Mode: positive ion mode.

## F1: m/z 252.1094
136.062	999	C5H6N5+
117.055	122	C5H9O3+
152.071	92	C8H10NO2+
137.046	60	C5H5N4O+
101.060	54	C5H9O2+
99.044	48	C5H7O2+
84.081	38
55.055	32
137.066	27
162.078	25
What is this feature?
[M+H]+ of C10H13N5O3; best candidate, uncertain: Deoxyadenosine, Nc1ncnc2c1ncn2C1CC(O)C(CO)O1. Estimated probability 0.54. Eluted at 0.4 min.
Ranked candidates for C10H13N5O3 [M+H]+: Deoxyadenosine, Nc1ncnc2c1ncn2C1CC(O)C(CO)O1 (0.54); 5'-deoxyadenosine, CC1OC(n2cnc3c(N)ncnc32)C(O)C1O (0.05); none of these (0.41)

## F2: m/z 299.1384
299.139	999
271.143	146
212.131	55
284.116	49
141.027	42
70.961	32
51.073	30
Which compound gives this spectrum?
Likely metal adduct ion. Estimated probability 0.61. Eluted at 5.7 min.

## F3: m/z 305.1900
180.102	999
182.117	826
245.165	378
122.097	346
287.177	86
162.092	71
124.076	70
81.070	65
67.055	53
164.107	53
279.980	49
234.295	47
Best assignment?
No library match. Formula: undetermined. Low-mass fragments fit 81.070 C6H9+, 67.055 C5H7+. Eluted at 3.9 min.

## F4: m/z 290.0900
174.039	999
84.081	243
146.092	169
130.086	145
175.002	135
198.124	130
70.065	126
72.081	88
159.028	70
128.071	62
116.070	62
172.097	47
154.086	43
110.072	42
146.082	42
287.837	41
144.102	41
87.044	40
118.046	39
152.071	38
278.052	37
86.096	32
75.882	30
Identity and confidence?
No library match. Formula: undetermined. Low-mass fragments fit 146.092 C5H12N3O2+, 130.086 C6H12NO2+, 128.071 C6H10NO2+, 116.070 C5H10NO2+, 84.081 C5H10N+, 72.081 C4H10N+, 70.065 C4H8N+. Commonly read as 84.081 (lysine or pipecolate immonium), though other structures fit. Eluted at 0.5 min.

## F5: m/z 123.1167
95.049	999
67.055	711	C5H7+
81.070	667	C6H9+
123.117	340	C9H15+ (precursor)
79.018	151
65.039	93	C5H5+
95.086	93	C7H11+
55.018	89
88.023	77
79.054	71	C6H7+
57.070	53	C4H9+
70.013	47
83.060	44
56.965	44
100.024	43
53.039	36
96.052	35
68.058	32
82.073	29
68.997	28
What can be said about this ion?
The ion is C9H15+. Estimated probability 0.98. Eluted at 4.1 min.

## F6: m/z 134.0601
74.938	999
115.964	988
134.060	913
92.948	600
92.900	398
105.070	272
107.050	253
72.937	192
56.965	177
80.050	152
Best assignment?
The ion is C8H8NO+. This scan alone may not settle the call. Eluted at 1.5 min.

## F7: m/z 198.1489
198.149	999	C11H20NO2+ (precursor)
180.138	650	C11H18NO+
74.097	277	C4H12N+
152.144	274	C10H18N+
115.964	191
100.076	91	C5H10NO+
71.075	48
96.967	48
55.910	38
55.055	37	C4H7+
Which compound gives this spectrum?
The ion is C11H20NO2+. This scan alone may not settle the call. Estimated probability 0.97. Eluted at 3.4 min.

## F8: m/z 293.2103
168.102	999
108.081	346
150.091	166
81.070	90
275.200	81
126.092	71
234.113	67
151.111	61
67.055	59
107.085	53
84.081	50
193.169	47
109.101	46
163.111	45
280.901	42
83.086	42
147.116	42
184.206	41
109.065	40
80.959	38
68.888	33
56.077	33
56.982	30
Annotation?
The ion is C18H29O3+. This scan alone may not settle the call. Much of the strong signal is not assigned to this ion. Eluted at 3.7 min.

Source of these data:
Sample origin: Rattus
Mass spectrometer: Q Exactive
Study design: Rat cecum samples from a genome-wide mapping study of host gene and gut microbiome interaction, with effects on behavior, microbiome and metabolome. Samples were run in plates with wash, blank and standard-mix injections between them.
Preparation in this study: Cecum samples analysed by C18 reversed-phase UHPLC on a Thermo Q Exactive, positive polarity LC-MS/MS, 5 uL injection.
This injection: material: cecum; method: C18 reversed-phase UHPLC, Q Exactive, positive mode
Study: SEED - Rat Cecum
